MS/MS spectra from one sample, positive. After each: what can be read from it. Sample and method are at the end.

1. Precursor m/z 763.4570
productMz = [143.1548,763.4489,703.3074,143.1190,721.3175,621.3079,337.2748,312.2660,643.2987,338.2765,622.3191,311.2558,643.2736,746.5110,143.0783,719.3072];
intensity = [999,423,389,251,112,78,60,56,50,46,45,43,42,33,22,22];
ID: By mass alone: 143.1548 C8H19N2+, 143.1190 C7H15N2O+. tR 4.7 min.

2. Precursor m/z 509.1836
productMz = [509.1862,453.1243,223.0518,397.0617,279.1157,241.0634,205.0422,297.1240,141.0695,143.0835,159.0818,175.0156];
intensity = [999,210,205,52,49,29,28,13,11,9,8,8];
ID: Reads as metal adduct ion. tR 4.7 min.

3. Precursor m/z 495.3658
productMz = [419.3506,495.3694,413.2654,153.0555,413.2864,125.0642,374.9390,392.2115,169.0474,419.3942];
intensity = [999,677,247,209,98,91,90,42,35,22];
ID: By mass alone: 153.0555 C8H9O3+. Ranked ion formulas (unconfirmed): C27H52NaO6+ (57% of fragment height). tR 4.9 min.

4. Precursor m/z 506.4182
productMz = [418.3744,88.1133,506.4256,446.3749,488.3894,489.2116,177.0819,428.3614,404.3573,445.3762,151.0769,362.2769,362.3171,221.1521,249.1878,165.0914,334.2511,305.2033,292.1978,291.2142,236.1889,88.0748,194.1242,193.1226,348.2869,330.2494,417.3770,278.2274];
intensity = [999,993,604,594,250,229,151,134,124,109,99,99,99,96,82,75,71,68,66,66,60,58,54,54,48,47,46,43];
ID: By mass alone: 151.0769 C9H11O2+, 88.1133 C5H14N+, 88.0748 C4H10NO+. tR 4.9 min.

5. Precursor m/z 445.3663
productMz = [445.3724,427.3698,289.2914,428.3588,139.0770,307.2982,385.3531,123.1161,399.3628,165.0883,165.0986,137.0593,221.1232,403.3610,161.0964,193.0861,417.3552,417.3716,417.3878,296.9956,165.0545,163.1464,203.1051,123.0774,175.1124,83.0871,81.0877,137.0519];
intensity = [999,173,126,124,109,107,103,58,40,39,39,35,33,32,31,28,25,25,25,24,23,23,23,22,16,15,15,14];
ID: Best ion formula, uncertain: C29H49O3+. This scan alone may not settle the call. tR 4.9 min.

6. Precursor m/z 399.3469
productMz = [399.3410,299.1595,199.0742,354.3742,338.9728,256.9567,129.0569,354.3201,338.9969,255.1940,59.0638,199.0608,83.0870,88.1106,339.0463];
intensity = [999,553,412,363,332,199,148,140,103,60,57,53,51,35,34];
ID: Best ion formula, uncertain: C27H44NO+. What was isolated is the M+1 isotope of that ion. tR 5.0 min.

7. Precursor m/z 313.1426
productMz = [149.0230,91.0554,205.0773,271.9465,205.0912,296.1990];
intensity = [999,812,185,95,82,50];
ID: Likely Benzyl butyl phthalate, CCCCOC(=O)c1ccccc1C(=O)OCc1ccccc1 or a close isomer (C19H20O4, [M+H]+). tR 5.0 min.
Annotated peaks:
91.0554 C7H7+
149.0230 C8H5O3+
Ranked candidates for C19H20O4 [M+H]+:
Benzyl butyl phthalate, CCCCOC(=O)c1ccccc1C(=O)OCc1ccccc1 0.44
something else 0.56

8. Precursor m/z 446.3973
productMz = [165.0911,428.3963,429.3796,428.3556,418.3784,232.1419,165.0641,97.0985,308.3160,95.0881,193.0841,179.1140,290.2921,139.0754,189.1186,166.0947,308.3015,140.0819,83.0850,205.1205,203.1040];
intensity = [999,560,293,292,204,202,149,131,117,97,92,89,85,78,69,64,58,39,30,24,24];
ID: Best ion formula, uncertain: C29H52NO2+. This scan alone may not settle the call. tR 5.0 min.

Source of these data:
Run type: pooled QC
Method: positive ion mode
Dataset: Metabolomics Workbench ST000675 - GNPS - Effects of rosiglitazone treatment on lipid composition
